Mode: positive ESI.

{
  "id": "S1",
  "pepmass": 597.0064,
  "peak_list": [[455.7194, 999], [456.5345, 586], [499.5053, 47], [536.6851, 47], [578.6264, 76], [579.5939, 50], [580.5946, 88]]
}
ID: Likely inorganic or metal-containing ion. Observed at 1508 s.

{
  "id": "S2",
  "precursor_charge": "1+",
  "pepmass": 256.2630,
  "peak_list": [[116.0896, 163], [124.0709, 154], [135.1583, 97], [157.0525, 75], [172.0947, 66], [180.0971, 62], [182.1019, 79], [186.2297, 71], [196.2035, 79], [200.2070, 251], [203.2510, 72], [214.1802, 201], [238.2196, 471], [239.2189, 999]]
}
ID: Best ion formula, uncertain: C16H34NO+. This scan alone may not settle the call. Some main peaks are unassigned, so the spectrum may be mixed. Observed at 1510 s.

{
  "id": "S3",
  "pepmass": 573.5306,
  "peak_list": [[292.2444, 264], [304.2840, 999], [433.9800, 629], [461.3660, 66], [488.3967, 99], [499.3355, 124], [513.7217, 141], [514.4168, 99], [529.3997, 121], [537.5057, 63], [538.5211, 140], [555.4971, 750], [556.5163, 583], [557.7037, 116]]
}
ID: Best ion formula, uncertain: C35H70N2NaO2+. Another ion of the same compound would help confirm this. Observed at 1512 s.

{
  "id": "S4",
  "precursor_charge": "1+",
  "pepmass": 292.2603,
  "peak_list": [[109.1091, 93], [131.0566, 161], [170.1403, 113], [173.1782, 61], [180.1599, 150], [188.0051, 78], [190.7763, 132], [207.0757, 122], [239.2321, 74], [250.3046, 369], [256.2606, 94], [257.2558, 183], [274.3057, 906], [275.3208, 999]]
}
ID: Best ion formula, uncertain: C17H35NNaO+. Another ion of the same compound would help confirm this. Some main peaks are unassigned, so the spectrum may be mixed. Observed at 1513 s.

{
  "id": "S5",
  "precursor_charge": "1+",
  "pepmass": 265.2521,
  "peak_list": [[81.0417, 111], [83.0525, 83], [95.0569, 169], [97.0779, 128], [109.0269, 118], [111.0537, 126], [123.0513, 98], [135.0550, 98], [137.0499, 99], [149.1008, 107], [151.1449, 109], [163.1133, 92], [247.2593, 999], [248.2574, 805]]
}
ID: The ion is C18H33O+. This scan alone may not settle the call. Some main peaks are unassigned, so the spectrum may be mixed. Observed at 1516 s.

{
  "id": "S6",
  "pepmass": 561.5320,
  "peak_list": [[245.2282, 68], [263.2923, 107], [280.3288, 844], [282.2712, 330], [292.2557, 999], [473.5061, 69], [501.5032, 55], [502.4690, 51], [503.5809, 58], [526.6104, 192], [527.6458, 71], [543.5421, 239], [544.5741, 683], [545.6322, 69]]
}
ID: Best ion formula, uncertain: C36H69N2O2+. This scan alone may not settle the call. Some main peaks are unassigned, so the spectrum may be mixed. Observed at 1519 s.

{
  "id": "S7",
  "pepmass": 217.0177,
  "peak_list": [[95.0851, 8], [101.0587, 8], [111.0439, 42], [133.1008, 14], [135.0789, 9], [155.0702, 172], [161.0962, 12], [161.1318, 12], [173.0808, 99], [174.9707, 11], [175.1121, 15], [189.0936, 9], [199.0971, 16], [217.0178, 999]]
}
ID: By mass alone: 111.0439 C6H7O2+. Observed at 1519 s.

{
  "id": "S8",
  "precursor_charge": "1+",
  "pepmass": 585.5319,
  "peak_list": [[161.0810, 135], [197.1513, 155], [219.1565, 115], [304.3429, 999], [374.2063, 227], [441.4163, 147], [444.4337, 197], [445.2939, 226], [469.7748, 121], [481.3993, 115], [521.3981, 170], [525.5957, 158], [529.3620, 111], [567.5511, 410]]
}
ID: The ion is C36H70N2NaO2+. Another ion of the same compound would help confirm this. Some main peaks are unassigned, so the spectrum may be mixed. Observed at 1522 s.

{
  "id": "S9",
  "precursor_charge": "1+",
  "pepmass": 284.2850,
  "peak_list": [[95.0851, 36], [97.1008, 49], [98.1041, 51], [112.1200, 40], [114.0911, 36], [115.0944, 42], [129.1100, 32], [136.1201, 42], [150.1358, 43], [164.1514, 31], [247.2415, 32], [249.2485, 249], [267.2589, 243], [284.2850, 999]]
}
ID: Neutral losses: NH3 to 267.2589, H2O + NH3 to 249.2485. Observed at 1522 s.

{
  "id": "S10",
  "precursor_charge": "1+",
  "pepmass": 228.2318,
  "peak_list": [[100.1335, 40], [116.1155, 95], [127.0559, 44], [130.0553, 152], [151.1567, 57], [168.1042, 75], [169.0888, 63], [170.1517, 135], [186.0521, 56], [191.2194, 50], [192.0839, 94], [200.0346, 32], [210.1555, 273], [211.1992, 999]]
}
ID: Best ion formula, uncertain: C14H30NO+. Some main peaks are unassigned, so the spectrum may be mixed. Observed at 1523 s.

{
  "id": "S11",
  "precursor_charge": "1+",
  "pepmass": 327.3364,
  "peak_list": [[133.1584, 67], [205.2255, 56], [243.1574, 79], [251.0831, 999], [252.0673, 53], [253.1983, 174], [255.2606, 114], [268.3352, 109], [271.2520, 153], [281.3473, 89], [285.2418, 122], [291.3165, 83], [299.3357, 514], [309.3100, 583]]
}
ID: The ion is C20H43N2O+. This scan alone may not settle the call. Some main peaks are unassigned, so the spectrum may be mixed. Observed at 1524 s.

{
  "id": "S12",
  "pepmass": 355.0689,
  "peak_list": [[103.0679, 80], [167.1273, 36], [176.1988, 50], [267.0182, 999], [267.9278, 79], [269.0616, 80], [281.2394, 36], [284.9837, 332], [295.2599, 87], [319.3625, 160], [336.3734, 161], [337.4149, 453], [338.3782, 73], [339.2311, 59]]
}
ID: Likely siloxane background ion. This scan alone may not settle the call. Observed at 1526 s.

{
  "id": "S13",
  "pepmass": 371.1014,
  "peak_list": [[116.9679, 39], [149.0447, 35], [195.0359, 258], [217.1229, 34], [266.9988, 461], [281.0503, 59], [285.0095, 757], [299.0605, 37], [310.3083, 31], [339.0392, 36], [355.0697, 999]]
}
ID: Likely siloxane background ion. Observed at 1529 s.

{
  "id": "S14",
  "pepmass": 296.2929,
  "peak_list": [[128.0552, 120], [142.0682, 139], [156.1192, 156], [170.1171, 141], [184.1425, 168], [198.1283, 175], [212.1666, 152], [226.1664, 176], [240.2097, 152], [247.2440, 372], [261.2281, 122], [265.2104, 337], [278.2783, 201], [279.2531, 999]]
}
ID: Best ion formula, uncertain: C19H38NO+. This scan alone may not settle the call. Some main peaks are unassigned, so the spectrum may be mixed. Observed at 1541 s.

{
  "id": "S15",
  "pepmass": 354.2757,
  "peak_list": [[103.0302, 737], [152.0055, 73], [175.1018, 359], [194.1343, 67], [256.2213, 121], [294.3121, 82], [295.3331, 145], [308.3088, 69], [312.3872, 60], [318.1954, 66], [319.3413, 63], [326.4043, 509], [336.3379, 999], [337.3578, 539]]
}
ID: Best ion formula, uncertain: C22H37NNaO+. Another ion of the same compound would help confirm this. Some main peaks are unassigned, so the spectrum may be mixed. Observed at 1545 s.

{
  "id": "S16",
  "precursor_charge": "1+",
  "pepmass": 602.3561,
  "peak_list": [[165.9287, 312], [219.1218, 55, "C10H19O5+"], [241.1234, 55], [320.3053, 32], [344.1971, 45], [345.2864, 41, "C20H38N2NaO+"], [346.2127, 161], [384.2243, 999, "C20H31N3NaO3+"], [392.3238, 44], [584.5019, 33]]
}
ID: Likely Cn1c(=O)n(Cc2cc(C(C)(C)C)c(O)c(C(C)(C)C)c2)c(=O)n(Cc2cc(C(C)(C)C)c(O)c(C(C)(C)C)c2)c1=O (C34H49N3O5, [M+Na]+). Class: Benzene and substituted derivatives. This scan alone may not settle the call. Observed at 1547 s.
Structure candidates for C34H49N3O5 [M+Na]+, most likely first: 73% Cn1c(=O)n(Cc2cc(C(C)(C)C)c(O)c(C(C)(C)C)c2)c(=O)n(Cc2cc(C(C)(C)C)c(O)c(C(C)(C)C)c2)c1=O; 27% none of these

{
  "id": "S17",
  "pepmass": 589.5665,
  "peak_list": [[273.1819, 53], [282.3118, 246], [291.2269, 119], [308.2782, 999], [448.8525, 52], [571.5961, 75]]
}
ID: Best ion formula, uncertain: C38H73N2O2+. This scan alone may not settle the call. Some main peaks are unassigned, so the spectrum may be mixed. Observed at 1552 s.

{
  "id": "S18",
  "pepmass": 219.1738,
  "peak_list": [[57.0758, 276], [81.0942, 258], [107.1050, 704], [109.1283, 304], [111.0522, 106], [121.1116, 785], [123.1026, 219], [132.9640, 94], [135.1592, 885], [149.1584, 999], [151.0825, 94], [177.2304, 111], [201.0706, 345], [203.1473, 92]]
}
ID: Best ion formula, uncertain: C15H23O+. This scan alone may not settle the call. Some main peaks are unassigned, so the spectrum may be mixed. Observed at 1555 s.

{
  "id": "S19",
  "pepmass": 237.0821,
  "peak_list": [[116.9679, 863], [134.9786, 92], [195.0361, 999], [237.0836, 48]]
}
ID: Reads as calcium adduct ion (CaC8H21O3S+). Observed at 1557 s.

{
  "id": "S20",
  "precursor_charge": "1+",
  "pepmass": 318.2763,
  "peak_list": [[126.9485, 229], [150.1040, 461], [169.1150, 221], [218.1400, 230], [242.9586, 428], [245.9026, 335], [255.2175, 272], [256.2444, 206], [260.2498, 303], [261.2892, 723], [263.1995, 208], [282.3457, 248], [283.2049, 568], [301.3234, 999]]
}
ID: Best ion formula, uncertain: C19H37NNaO+. Another ion of the same compound would help confirm this. Some main peaks are unassigned, so the spectrum may be mixed. Observed at 1562 s.

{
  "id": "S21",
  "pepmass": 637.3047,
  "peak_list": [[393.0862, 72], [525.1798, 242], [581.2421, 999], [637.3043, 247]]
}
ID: Neutral losses: C4H8 to 581.2421. Ranked ion formulas (unconfirmed): C29H49O15+, score 0.87. The first would be C29H48O15 as [M+H]+. Under C29H49O15+: fragments: 581.2421 C25H41O15+, 525.1798 C21H33O15+, 393.0862 C11H21O15+. Observed at 1562 s.

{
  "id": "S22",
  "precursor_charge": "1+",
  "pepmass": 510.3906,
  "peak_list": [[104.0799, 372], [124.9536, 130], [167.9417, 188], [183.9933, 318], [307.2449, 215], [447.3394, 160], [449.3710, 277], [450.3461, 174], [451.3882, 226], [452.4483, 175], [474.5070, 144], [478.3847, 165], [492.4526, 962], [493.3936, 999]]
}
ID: The ion is C26H57NO6P+. This scan alone may not settle the call. Observed at 1565 s.

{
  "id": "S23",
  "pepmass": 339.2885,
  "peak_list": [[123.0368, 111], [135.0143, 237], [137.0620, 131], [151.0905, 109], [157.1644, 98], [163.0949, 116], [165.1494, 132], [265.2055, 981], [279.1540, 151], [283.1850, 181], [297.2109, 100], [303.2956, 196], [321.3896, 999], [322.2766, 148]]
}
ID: The ion is C21H39O3+. This scan alone may not settle the call. Some main peaks are unassigned, so the spectrum may be mixed. Observed at 1567 s.

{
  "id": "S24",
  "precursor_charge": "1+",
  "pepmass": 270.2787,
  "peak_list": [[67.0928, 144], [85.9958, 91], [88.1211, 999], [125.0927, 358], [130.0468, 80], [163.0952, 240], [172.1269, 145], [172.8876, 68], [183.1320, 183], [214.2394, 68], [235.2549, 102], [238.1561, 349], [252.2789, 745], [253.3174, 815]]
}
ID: Best ion formula, uncertain: C17H36NO+. Some main peaks are unassigned, so the spectrum may be mixed. Observed at 1570 s.

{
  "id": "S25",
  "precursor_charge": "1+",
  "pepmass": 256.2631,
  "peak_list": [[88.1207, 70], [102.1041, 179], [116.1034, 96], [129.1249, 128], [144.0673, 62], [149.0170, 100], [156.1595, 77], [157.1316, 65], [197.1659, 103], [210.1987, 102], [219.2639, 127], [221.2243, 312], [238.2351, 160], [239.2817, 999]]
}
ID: Best ion formula, uncertain: C16H34NO+. This scan alone may not settle the call. Some main peaks are unassigned, so the spectrum may be mixed. Observed at 1571 s.

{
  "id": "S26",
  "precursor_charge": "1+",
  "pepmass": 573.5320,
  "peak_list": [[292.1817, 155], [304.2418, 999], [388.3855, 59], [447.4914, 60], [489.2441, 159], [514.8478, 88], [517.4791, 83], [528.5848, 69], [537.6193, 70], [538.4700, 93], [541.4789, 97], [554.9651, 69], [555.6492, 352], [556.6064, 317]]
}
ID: Best ion formula, uncertain: C35H70N2NaO2+. Another ion of the same compound would help confirm this. Observed at 1576 s.

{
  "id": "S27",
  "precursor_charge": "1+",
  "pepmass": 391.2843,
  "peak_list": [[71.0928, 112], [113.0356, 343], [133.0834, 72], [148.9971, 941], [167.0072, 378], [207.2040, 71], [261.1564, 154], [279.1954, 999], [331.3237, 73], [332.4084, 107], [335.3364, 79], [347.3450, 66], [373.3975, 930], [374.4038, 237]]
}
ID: Best ion formula, uncertain: C24H39O4+. Some main peaks are unassigned, so the spectrum may be mixed. Observed at 1583 s.

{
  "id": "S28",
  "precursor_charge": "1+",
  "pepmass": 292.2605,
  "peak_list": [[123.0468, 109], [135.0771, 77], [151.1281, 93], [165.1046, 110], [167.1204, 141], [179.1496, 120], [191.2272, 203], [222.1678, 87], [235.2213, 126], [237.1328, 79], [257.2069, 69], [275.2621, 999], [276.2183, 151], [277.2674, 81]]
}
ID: Best ion formula, uncertain: C17H35NNaO+. Another ion of the same compound would help confirm this. Some main peaks are unassigned, so the spectrum may be mixed. Observed at 1593 s.

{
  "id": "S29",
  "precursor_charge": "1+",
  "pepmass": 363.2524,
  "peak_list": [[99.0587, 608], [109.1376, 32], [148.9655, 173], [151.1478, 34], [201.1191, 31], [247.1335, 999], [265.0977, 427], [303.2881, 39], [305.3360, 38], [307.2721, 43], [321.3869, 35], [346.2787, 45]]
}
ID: The ion is C22H35O4+. Some main peaks are unassigned, so the spectrum may be mixed. Observed at 1594 s.

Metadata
Organism or sample type: Homo sapiens
MS platform: LTQ Orbitrap Velos
Method: lipidomics, positive mode
Time: 18 hours
Treatment: MERS-CoV delta16 mutant infection
Material: Calu-3 2B4 cells
Study: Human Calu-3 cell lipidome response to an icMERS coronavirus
